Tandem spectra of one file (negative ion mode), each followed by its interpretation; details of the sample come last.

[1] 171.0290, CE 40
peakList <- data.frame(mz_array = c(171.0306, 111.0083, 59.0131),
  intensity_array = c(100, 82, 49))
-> Ion formula probably C7H7O5-. Another ion of the same compound would help confirm this. The spectrum may be mixed. Elutes at 0.1 min.

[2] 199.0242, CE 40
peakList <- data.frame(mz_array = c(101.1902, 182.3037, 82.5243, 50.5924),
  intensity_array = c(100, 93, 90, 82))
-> Ion formula probably C8H7O6-. Another ion of the same compound would help confirm this. Some main peaks are unassigned, so the spectrum may be mixed. The spectrum may be mixed. Elutes at 0.1 min.

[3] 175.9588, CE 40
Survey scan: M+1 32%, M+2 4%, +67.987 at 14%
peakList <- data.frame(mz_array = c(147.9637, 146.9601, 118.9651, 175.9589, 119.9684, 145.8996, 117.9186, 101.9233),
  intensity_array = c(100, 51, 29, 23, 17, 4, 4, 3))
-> Reads as inorganic or metal-containing ion. Elutes at 0.6 min.

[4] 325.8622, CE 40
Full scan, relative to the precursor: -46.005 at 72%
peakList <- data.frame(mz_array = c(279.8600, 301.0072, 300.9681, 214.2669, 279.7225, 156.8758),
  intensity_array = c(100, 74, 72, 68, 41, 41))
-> Reads as inorganic or metal-containing ion. Elutes at 0.6 min.

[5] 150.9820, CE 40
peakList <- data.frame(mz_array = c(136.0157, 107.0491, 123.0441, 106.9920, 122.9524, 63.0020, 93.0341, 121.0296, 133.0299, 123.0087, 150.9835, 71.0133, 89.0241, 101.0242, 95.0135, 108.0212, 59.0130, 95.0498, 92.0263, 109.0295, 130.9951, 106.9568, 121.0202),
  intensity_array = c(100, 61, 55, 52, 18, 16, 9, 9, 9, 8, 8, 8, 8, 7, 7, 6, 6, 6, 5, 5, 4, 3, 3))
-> Mass differences fit CO2 to 106.9920. The spectrum may be mixed. Elutes at 0.6 min.

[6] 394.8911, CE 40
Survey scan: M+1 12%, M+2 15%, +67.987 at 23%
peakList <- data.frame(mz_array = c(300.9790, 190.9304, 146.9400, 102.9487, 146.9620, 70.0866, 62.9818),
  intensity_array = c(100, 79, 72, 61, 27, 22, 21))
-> Reads as inorganic or metal-containing ion. Elutes at 0.8 min.

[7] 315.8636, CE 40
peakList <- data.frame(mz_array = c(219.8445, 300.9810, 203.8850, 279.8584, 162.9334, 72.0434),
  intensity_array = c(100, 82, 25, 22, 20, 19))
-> Reads as inorganic or metal-containing ion. The spectrum may be mixed. Elutes at 1.0 min.

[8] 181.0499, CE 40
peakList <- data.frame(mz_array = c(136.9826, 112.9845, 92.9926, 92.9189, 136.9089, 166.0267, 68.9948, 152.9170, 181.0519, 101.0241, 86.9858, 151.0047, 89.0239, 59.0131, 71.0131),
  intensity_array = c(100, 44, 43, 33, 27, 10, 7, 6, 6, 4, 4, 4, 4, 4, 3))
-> Ion formula probably C9H9O4-. The call may need more than this one scan. Some main peaks are unassigned, so the spectrum may be mixed. The spectrum may be mixed. Elutes at 1.0 min.

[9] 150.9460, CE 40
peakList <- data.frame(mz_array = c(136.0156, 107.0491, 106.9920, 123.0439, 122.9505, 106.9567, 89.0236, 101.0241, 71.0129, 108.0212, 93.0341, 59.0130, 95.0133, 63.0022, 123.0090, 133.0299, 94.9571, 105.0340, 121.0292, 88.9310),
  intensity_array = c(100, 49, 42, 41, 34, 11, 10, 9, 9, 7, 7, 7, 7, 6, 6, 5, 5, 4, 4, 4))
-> Mass differences fit CO to 122.9505. The spectrum may be mixed. Elutes at 1.1 min.

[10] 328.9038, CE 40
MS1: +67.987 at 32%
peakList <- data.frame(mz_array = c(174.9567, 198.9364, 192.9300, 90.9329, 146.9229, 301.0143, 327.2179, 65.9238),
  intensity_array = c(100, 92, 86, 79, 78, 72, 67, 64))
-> Reads as inorganic or metal-containing ion. Elutes at 1.1 min.

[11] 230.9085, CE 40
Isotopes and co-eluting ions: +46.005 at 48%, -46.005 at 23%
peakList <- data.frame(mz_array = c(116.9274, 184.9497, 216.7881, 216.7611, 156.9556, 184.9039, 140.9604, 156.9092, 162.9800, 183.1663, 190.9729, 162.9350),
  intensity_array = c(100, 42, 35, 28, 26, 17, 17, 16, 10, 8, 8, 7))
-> Reads as inorganic or metal-containing ion. Elutes at 1.1 min.

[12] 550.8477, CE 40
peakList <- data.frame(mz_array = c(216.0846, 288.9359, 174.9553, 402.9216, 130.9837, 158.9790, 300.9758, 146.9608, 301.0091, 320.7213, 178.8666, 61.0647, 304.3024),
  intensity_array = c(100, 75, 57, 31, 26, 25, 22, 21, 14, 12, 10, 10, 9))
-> Reads as inorganic or metal-containing ion. Elutes at 1.2 min.

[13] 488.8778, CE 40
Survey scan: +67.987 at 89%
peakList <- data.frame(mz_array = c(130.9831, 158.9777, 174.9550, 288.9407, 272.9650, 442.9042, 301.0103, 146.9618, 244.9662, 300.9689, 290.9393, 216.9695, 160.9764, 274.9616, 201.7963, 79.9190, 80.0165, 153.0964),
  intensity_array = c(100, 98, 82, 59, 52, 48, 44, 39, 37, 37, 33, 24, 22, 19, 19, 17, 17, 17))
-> Reads as inorganic or metal-containing ion. Elutes at 1.2 min.

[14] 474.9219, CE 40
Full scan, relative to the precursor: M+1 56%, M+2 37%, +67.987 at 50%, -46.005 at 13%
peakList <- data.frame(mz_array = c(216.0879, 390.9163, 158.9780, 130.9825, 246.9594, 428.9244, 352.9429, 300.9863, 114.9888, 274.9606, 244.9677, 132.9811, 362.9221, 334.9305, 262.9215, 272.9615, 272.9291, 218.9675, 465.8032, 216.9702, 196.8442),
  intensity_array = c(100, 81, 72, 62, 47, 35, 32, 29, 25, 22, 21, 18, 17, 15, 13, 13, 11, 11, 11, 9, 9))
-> Reads as inorganic or metal-containing ion. Elutes at 1.2 min.

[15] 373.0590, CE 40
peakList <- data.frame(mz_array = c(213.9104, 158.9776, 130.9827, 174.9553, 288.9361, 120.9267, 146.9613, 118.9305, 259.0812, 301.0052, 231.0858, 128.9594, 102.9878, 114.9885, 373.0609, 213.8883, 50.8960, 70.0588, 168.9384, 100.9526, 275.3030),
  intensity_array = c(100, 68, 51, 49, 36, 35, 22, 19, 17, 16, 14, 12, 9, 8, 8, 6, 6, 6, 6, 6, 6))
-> Reads as inorganic or metal-containing ion. The spectrum may be mixed. Elutes at 1.2 min.

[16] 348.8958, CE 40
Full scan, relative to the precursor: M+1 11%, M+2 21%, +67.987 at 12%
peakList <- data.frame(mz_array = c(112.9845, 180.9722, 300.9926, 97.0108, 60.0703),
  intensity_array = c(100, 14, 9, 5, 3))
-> Reads as salt cluster ion (C5H3O8F3NaK2-). Elutes at 1.2 min.

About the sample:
Source: Triticum aestivum
Instrument: Thermo Q Exactive HF-X Orbitrap
Study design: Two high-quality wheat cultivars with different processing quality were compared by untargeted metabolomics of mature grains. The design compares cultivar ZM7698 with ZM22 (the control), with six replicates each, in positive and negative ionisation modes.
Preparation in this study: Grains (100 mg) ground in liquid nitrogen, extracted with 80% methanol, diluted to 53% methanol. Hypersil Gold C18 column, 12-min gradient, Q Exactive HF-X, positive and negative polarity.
Method: negative polarity, C18
Strain: Zhengmai 7698
Extract: 80% methanol
Material: grain
Project: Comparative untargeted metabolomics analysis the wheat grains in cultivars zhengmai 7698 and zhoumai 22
